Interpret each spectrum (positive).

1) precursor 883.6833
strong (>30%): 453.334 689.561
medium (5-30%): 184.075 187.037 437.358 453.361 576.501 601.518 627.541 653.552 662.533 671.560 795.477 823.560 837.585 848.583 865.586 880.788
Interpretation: Tentative composition C56H92NaO6+. This ion alone may not settle the call. (p = 0.89). Retention 321 s.
Peaks: m/z 187.037 C9H8NaO3+; m/z 437.358 C25H50NaO4+; m/z 453.334 C28H46NaO3+; m/z 689.561 C48H74NaO+

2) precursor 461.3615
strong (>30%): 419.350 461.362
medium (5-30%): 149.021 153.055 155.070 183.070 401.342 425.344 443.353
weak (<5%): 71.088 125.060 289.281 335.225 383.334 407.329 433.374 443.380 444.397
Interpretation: Ion formula C29H49O4+; adduct and structure open. This scan alone may not settle the call. (p = 0.91). Retention 337 s.
Peaks: m/z 125.060 C7H9O2+; m/z 153.055 C8H9O3+; m/z 401.342 C27H45O2+ loss of C2H4O2; m/z 407.329 C29H43O+ loss of 3 H2O; m/z 419.350 C27H47O3+ loss of C2H2O; m/z 425.344 C29H45O2+ loss of 2 H2O; m/z 443.353 C29H47O3+ loss of H2O; m/z 461.362 precursor

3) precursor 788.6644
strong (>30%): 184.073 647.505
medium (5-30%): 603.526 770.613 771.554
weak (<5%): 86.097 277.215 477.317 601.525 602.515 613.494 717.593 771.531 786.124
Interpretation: A weak lead: SM 39:2;O2, C44H87N2O6P, [M+NH4]+. (p = 0.66). Retention 343 s.
Peaks: m/z 86.097 C5H12N+; m/z 603.526 C34H72N2O4P+

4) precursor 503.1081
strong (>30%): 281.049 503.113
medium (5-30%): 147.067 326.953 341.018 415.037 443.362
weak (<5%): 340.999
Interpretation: Reads as siloxane background ion. This scan alone may not settle the call. (p = 0.93). Retention 327 s.

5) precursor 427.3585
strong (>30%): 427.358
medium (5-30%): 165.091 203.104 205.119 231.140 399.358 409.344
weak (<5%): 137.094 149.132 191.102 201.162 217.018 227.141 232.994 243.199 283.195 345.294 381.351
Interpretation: Tentative composition C29H47O2+. Retention 312 s.

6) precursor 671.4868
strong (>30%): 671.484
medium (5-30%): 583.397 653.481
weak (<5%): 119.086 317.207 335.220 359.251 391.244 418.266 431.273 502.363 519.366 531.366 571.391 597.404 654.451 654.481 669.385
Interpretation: Tentative composition C39H68NaO7+. Retention 318 s.
Peaks: m/z 119.086 C9H11+; m/z 335.220 C18H32NaO4+; m/z 391.244 C21H36NaO5+; m/z 502.363 C29H51NaO5+•; m/z 531.366 C30H52NaO6+; m/z 583.397 C34H56NaO6+ loss of C5H12O; m/z 654.481 C39H67NaO6+•; m/z 671.484 precursor

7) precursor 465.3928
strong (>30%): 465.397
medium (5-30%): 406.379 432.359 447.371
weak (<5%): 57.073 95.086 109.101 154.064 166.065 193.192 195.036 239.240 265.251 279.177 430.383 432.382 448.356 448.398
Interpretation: By mass alone: 109.101 C8H13+, 95.086 C7H11+. No confident formula. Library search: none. Retention 332 s.

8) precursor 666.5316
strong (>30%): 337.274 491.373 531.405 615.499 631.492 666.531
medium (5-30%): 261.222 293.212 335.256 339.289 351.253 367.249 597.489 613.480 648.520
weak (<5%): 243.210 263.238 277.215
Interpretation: Tentative composition C39H72NO7+. This scan alone may not settle the call. Retention 315 s.

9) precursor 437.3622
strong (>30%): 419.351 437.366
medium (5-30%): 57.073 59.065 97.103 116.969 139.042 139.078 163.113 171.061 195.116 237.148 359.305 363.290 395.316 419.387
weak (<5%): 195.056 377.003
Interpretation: Tentative composition C27H49O4+. (p = 0.65). Retention 317 s.
Peaks: m/z 237.148 C14H21O3+; m/z 363.290 C23H39O3+ loss of C4H10O; m/z 395.316 C24H43O4+ loss of C3H6; m/z 419.351 C27H47O3+ loss of H2O; m/z 437.366 precursor

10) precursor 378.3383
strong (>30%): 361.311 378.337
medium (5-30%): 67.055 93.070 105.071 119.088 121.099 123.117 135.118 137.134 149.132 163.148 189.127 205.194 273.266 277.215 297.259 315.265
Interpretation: A weak lead: FA 22:4 ethyl ester, C24H40O2, [M+NH4]+. (p = 0.67). Retention 309 s.
Peaks: m/z 93.070 C7H9+; m/z 123.117 C9H15+; m/z 135.118 C10H15+; m/z 149.132 C11H17+; m/z 163.148 C12H19+; m/z 189.127 C13H17O+; m/z 205.194 C15H25+; m/z 297.259 C22H33+ loss of C2H11NO2; m/z 361.311 C24H41O2+ loss of NH3; m/z 378.337 precursor

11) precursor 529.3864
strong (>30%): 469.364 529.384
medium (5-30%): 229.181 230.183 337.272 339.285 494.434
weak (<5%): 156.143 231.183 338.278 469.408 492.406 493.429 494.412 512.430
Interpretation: Tentative composition C31H54NaO5+. (p = 0.70). Retention 338 s.
Peaks: m/z 229.181 C13H25O3+; m/z 337.272 C19H38NaO3+; m/z 469.364 C29H50NaO3+ loss of C2H4O2; m/z 529.384 precursor

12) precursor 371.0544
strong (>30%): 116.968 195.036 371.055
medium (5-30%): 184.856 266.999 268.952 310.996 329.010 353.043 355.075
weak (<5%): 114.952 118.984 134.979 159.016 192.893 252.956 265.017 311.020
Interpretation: Reads as metal adduct ion. (p = 0.78). Retention 317 s.

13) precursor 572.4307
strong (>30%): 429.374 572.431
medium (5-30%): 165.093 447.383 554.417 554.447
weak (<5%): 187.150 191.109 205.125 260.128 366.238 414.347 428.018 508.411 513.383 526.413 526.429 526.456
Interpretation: Tentative composition C33H59NNaO5+. This ion alone may not settle the call. (p = 0.68). Retention 338 s.
Peaks: m/z 554.417 C33H57NNaO4+ loss of H2O; m/z 572.431 precursor

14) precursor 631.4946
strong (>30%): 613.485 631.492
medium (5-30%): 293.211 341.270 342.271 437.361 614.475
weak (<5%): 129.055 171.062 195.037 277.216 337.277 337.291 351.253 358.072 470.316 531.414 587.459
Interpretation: Tentative composition C39H67O6+. (p = 0.55). Retention 318 s.
Peaks: m/z 129.055 C6H9O3+; m/z 277.216 C18H29O2+; m/z 293.211 C18H29O3+; m/z 337.291 C25H37+; m/z 341.270 C20H37O4+; m/z 351.253 C21H35O4+; m/z 437.361 C27H49O4+; m/z 613.485 C39H65O5+ loss of H2O; m/z 631.492 precursor

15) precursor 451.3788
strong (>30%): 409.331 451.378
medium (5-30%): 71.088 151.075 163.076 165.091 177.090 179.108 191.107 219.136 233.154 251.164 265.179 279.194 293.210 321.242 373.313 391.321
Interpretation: Tentative composition C28H51O4+. This scan alone may not settle the call. (p = 0.72). Retention 327 s.
Peaks: m/z 151.075 C9H11O2+; m/z 163.076 C10H11O2+; m/z 165.091 C10H13O2+; m/z 179.108 C11H15O2+; m/z 191.107 C12H15O2+; m/z 233.154 C15H21O2+; m/z 251.164 C15H23O3+; m/z 321.242 C20H33O3+; m/z 373.313 C25H41O2+ loss of C3H10O2; m/z 391.321 C25H43O3+ loss of C3H8O; m/z 409.331 C25H45O4+ loss of C3H6; m/z 451.378 precursor

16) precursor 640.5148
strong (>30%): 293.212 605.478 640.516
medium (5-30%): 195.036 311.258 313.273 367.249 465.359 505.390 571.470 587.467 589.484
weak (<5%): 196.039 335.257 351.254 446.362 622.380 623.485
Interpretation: C37H70NO7+; most likely C37H66O7 as [M+NH4]+. No structure assigned. (p = 0.77). Retention 308 s.
Peaks: m/z 293.212 C18H29O3+; m/z 311.258 C19H35O3+; m/z 313.273 C19H37O3+; m/z 367.249 C21H35O5+; m/z 465.359 C28H49O5+; m/z 587.467 C37H63O5+ loss of 2 H2O + NH3; m/z 605.478 C37H65O6+ loss of H2O + NH3; m/z 640.516 precursor

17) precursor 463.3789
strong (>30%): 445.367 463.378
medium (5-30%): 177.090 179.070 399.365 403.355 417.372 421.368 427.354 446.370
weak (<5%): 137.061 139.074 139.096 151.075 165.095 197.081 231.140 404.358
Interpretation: C29H51O4+; most likely C29H50O4 as [M+H]+. No structure assigned. (p = 0.83). Retention 317 s.
Peaks: m/z 137.061 C8H9O2+; m/z 151.075 C9H11O2+; m/z 177.090 C11H13O2+; m/z 179.070 C10H11O3+; m/z 197.081 C10H13O4+; m/z 231.140 C15H19O2+; m/z 399.365 C28H47O+ loss of CH2O2 + H2O; m/z 417.372 C28H49O2+ loss of CH2O2; m/z 421.368 C27H49O3+ loss of C2H2O; m/z 445.367 C29H49O3+ loss of H2O; m/z 463.378 precursor
Structure candidates for C29H50O4 [M+H]+, most likely first: CC1=C(C)C(=O)C2(CCC(C)(O)CCCC(C)CCCC(C)CCCC(C)C)OC2(C)C1=O, p=12%; Alpha-Tocospiro A, CC(=O)C1(O)C(C)=C(C)C(=O)C12CCC(C)(CCCC(C)CCCC(C)CCCC(C)C)O2, p=11%; CC1=C(CCC(C)(O)CCCC(C)CCCC(C)CCCC(C)C)C(=O)C2(C)OC2(C)C1=O, p=11%; CC(=O)C12OC(C)(CCCC(C)CCCC(C)CCCC(C)C)CCC1(O)C(=O)C(C)=C2C, p=5%; CC1=C2CCC(C)(CCCC(C)CCCC(C)CCCC(C)C)OC23OC3(C)C(C)(O)C1=O, p=3%; something else, p=58%

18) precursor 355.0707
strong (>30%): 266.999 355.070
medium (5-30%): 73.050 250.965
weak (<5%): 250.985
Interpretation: Reads as siloxane background ion. (p = 0.95). Retention 312 s.

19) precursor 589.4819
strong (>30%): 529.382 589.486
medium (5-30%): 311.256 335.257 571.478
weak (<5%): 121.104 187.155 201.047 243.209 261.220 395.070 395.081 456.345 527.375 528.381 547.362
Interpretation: Tentative composition C37H65O5+. Retention 308 s.

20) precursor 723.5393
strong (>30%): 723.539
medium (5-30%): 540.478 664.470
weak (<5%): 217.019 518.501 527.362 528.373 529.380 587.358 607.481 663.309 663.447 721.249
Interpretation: Probably SM 34:2;O2, C39H77N2O6P, as [M+Na]+. (p = 0.71). Retention 313 s.
Peaks: m/z 529.380 C28H54N2O5P+; m/z 664.470 C36H68NNaO6P+ loss of C3H9N; m/z 723.539 precursor

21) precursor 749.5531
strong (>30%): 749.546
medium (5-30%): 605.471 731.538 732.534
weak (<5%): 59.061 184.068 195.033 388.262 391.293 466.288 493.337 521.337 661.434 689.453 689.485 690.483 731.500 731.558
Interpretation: Neutral losses: C3H9N to 690.483. By mass alone: 59.061 C2H7N2+. No confident formula. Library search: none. Retention 333 s.

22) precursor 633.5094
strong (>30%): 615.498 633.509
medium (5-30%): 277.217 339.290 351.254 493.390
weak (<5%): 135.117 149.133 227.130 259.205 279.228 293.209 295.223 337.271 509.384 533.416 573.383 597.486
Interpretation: Tentative composition C39H69O6+. Retention 348 s.
Peaks: m/z 277.217 C18H29O2+; m/z 339.290 C21H39O3+; m/z 351.254 C21H35O4+; m/z 493.390 C30H53O5+; m/z 615.498 C39H67O5+ loss of H2O; m/z 633.509 precursor

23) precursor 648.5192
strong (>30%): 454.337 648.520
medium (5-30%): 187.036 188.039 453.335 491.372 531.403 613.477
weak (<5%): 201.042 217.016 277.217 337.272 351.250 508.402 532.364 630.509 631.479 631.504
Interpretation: Tentative composition C39H70NO6+. This ion alone may not settle the call. Some main peaks are unassigned, so the spectrum may be mixed. Retention 318 s.

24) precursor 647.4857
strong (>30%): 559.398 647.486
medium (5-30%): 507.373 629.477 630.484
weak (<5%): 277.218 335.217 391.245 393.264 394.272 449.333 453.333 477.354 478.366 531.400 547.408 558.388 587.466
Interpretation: Tentative composition C37H68NaO7+. This scan alone may not settle the call. (p = 0.70). Retention 338 s.
Peaks: m/z 391.245 C21H36NaO5+; m/z 531.400 C31H56NaO5+; m/z 559.398 C32H56NaO6+ loss of C5H12O; m/z 629.477 C37H66NaO6+ loss of H2O; m/z 630.484 C37H67NaO6+•; m/z 647.486 precursor

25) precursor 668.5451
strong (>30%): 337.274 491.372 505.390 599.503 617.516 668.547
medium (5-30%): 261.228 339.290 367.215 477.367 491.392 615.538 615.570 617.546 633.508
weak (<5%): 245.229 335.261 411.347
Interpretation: Tentative composition C39H74NO7+. Retention 333 s.

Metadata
Species named by the depositors: Homo sapiens/Rattus norvegicus
Method: QTOF positive mode
Title: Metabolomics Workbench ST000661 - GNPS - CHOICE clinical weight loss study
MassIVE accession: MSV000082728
